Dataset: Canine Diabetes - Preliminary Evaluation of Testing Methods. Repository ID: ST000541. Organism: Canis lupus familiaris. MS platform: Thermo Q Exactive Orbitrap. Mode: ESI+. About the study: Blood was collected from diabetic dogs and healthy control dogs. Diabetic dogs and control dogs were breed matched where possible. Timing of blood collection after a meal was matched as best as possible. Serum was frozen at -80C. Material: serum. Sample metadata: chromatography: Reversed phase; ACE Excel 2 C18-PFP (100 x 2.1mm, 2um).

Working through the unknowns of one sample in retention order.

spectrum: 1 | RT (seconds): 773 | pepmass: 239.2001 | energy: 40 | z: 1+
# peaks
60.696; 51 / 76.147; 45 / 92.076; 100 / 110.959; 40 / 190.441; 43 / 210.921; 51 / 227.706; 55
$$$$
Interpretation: Ion formula probably C15H27O2+. Some main peaks are unassigned, so the spectrum may be mixed.

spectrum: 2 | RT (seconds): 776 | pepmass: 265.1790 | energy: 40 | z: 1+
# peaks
57.070; 100 "C4H9+" / 141.954; 9 / 225.214; 9 / 265.179; 61 "precursor"
$$$$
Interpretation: Ion formula probably C16H25O3+. Confidence 0.69.
Chance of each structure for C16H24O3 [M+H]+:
- Methyl 3,5-di-tert-butyl-4-hydroxybenzoate, COC(=O)c1cc(C(C)(C)C)c(O)c(C(C)(C)C)c1 0.12
- not listed 0.88

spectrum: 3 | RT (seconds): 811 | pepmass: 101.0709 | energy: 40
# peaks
56.965; 3 / 59.061; 20 "C2H7N2+ (loss of C2H2O)" / 60.045; 100 "C2H6NO+ (loss of C2H3N)" / 61.040; 3
$$$$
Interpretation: Ion formula probably C4H9N2O+. Confidence 0.88.

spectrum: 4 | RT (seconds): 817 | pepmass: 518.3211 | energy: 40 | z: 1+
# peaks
60.081; 14 "C3H10N+" / 61.952; 11 / 67.048; 11 / 86.097; 49 "C5H12N+" / 104.107; 100 "C5H14NO+" / 125.157; 11 / 304.000; 13 / 459.249; 53 "C21H41NaO7P+ (loss of C3H9N)"
$$$$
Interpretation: Tentatively the lipid LPC 16:0 (C24H50NO7P, [M+Na]+). Confidence 0.70.

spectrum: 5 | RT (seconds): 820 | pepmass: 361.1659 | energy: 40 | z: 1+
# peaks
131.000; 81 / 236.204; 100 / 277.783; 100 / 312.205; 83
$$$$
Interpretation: The ion is C24H22N2Na+. Another ion of the same compound would help confirm this. Some main peaks are unassigned, so the spectrum may be mixed.

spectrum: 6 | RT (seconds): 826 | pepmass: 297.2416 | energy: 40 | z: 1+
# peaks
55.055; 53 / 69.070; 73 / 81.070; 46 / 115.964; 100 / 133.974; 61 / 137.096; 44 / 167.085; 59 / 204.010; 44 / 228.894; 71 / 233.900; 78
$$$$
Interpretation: Ion formula probably C18H33O3+. Some main peaks are unassigned, so the spectrum may be mixed.

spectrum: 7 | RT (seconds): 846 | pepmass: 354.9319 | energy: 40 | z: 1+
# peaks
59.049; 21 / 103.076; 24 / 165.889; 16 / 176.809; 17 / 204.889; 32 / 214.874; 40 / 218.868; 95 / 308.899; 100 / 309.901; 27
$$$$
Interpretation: Likely inorganic or metal-containing ion. Confidence 0.80.

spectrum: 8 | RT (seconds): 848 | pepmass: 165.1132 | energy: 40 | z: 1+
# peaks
66.034; 6 "C4H4N+ (loss of C4H9N3)" / 83.060; 16 "C4H7N2+ (loss of C4H6N2)" / 83.930; 3 / 107.061; 20 "C6H7N2+ (loss of C2H6N2)" / 119.951; 3 / 122.070; 3 / 124.087; 100 "C6H10N3+ (loss of C2H3N)" / 142.967; 13 / 148.086; 21 "C8H10N3+ (loss of NH3)" / 165.113; 11 "precursor"
$$$$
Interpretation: The ion is C8H13N4+. This scan alone may not settle the call. Confidence 0.98.

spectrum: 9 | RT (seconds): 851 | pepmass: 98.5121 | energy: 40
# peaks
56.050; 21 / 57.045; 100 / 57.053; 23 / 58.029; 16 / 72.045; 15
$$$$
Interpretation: Formula: undetermined. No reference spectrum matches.

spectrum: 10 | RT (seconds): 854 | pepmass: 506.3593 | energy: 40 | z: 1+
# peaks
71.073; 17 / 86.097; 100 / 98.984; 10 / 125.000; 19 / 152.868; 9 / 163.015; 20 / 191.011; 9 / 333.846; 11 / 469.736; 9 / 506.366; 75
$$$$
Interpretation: Candidate ion formulas, none certain: C26H53NO6P+ 0.66. If right, neutral C26H52NO6P, [M+H]+. Assuming C26H53NO6P+: fragment formulas: 163.015 C5H8O4P+, 125.000 C2H6O4P+, 98.984 H4O4P+, 86.097 C5H12N+. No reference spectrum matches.

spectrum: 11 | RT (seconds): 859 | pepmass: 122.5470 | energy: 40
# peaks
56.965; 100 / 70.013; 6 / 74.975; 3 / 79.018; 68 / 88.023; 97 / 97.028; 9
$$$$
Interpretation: Formula: undetermined. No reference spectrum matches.

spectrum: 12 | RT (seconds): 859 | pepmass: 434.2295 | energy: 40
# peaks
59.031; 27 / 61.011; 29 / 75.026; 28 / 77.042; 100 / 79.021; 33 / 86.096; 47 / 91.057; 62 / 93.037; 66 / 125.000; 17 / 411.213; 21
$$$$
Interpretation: Formula: undetermined. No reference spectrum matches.

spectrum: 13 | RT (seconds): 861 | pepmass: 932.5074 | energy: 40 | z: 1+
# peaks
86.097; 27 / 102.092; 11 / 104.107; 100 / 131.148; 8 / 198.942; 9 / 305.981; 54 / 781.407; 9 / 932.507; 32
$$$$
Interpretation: Formula: undetermined. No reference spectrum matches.

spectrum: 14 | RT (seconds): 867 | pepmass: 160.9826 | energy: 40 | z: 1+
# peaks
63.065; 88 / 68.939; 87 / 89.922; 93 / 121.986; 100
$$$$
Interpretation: Likely inorganic or metal-containing ion. Confidence 0.65.

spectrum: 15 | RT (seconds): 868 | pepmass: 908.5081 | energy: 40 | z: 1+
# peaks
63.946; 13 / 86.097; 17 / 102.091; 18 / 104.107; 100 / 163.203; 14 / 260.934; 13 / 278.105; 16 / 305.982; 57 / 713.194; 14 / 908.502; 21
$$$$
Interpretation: Formula: undetermined. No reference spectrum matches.

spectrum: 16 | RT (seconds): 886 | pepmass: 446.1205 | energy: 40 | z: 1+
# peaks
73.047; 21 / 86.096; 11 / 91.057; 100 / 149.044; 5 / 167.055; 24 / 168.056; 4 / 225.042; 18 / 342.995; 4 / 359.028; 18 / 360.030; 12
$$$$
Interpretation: Likely siloxane background ion. Confidence 0.95.

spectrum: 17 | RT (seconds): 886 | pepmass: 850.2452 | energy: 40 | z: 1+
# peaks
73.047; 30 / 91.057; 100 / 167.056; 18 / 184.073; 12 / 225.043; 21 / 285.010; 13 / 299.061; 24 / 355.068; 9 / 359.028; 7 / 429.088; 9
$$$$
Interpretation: Likely siloxane background ion. Confidence 0.95.

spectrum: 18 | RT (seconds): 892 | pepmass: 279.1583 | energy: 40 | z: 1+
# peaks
63.190; 5 / 82.906; 4 / 85.717; 5 / 88.572; 5 / 121.028; 6 "C7H5O2+" / 145.197; 5 / 149.023; 100 "C8H5O3+" / 203.370; 5
$$$$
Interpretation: [M+H]+ of C16H22O4; a weak lead is Dibutyl phthalate, CCCCOC(=O)c1ccccc1C(=O)OCCCC or something close to it. Class: Benzene and substituted derivatives. Confidence 0.52.
Chance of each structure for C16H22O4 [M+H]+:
- Dibutyl phthalate, CCCCOC(=O)c1ccccc1C(=O)OCCCC 0.41
- Diisobutyl phthalate, CC(C)COC(=O)c1ccccc1C(=O)OCC(C)C 0.09
- Octyl hydrogen phthalate, CCCCCCCCOC(=O)c1ccccc1C(=O)O 0.06
- 1-O-ethyl 2-O-(2-ethylbutyl) benzene-1,2-dicarboxylate, CCOC(=O)c1ccccc1C(=O)OCC(CC)CC (in silico) 0.03
- not listed 0.41

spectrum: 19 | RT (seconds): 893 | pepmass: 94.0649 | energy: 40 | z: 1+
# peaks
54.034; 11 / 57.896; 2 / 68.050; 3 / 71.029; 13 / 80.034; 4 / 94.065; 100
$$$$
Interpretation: Formula: undetermined. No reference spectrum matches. The spectrum may be mixed.

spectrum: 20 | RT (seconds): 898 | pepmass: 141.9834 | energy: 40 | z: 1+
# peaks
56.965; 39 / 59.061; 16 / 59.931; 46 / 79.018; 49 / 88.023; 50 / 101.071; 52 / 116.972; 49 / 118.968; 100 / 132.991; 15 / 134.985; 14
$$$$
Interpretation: Formula: undetermined. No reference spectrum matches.

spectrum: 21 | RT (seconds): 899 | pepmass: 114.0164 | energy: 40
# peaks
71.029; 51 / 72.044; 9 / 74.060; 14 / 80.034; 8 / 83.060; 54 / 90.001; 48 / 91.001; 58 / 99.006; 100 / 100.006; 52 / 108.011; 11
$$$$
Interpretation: Formula: undetermined. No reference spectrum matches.

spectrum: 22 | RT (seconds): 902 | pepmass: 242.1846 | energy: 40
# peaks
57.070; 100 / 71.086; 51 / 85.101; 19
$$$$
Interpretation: Formula: undetermined. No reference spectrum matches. The spectrum may be mixed.

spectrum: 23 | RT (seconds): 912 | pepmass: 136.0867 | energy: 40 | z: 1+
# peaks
95.060; 28 "C5H7N2+ (loss of C2H3N)" / 109.076; 33 "C6H9N2+ (loss of HCN)" / 126.973; 35 / 136.087; 100 "precursor"
$$$$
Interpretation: The ion is C7H10N3+. Confidence 0.98.

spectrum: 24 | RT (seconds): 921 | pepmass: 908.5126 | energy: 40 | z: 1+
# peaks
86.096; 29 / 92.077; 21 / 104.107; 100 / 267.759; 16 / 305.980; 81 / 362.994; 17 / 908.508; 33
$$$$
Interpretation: Formula: undetermined. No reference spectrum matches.

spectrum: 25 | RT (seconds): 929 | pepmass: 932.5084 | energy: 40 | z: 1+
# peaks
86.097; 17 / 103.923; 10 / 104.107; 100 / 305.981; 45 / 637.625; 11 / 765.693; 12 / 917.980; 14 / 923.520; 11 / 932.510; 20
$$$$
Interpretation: Formula: undetermined. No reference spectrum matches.

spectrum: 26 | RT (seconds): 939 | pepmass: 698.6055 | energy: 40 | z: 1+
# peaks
57.070; 77 "C4H9+" / 71.086; 88 "C5H11+" / 81.070; 84 "C6H9+" / 109.101; 75 "C8H13+" / 135.117; 82 "C10H15+" / 144.067; 64 / 147.117; 100 "C11H15+" / 369.350; 74 / 541.957; 66 / 548.046; 69
$$$$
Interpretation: Likely formula C45H76O4 ([M+NH4]+, ion C45H80NO4+). Class: Steroids and steroid derivatives. This scan alone may not settle the call. Confidence 0.84.

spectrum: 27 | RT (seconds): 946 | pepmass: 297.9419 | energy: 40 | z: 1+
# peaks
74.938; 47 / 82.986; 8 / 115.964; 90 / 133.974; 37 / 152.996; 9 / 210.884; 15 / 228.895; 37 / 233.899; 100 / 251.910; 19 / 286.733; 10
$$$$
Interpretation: Likely inorganic or metal-containing ion. Confidence 0.80.

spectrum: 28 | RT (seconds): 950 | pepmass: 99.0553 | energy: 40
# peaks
56.050; 43 "C3H6N+ (loss of HNCO)" / 57.045; 92 "C2H5N2+ (loss of C2H2O)" / 58.029; 15 "C2H4NO+ (loss of C2H3N)" / 58.065; 15 / 72.044; 55 "C3H6NO+ (loss of HCN)" / 81.045; 7 "C4H5N2+ (loss of H2O)" / 82.065; 14 / 99.055; 100 "precursor"
$$$$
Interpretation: Ion formula probably C4H7N2O+. Confidence 0.80. The spectrum may be mixed.

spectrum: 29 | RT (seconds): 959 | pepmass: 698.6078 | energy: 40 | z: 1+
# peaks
69.070; 33 "C5H9+" / 81.070; 31 "C6H9+" / 91.054; 30 "C7H7+" / 95.085; 40 "C7H11+" / 105.001; 30 / 107.085; 32 "C8H11+" / 119.085; 38 "C9H11+" / 147.117; 100 "C11H15+" / 161.133; 31 "C12H17+" / 369.350; 79 "C27H45+"
$$$$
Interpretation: Likely formula C45H76O4 ([M+NH4]+, ion C45H80NO4+). Class: Steroids and steroid derivatives. Confidence 0.84.

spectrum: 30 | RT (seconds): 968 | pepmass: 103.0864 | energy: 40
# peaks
56.965; 2 / 58.065; 7 "C3H8N+ (loss of CH3NO)" / 59.061; 91 "C2H7N2+ (loss of C2H4O)" / 60.045; 100 "C2H6NO+ (loss of C2H5N)" / 60.064; 19 / 61.040; 71 / 61.048; 55 / 62.049; 13
$$$$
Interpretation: Likely formula C4H10N2O ([M+H]+, ion C4H11N2O+). Confidence 0.84.
Chance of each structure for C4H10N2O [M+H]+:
- 2,5-dimethyl-1,3,4-oxadiazolidine, CC1NNC(C)O1 0.08
- 3,5-dimethyl-1,2,4-oxadiazolidine, CC1NOC(C)N1 0.03
- not listed 0.89
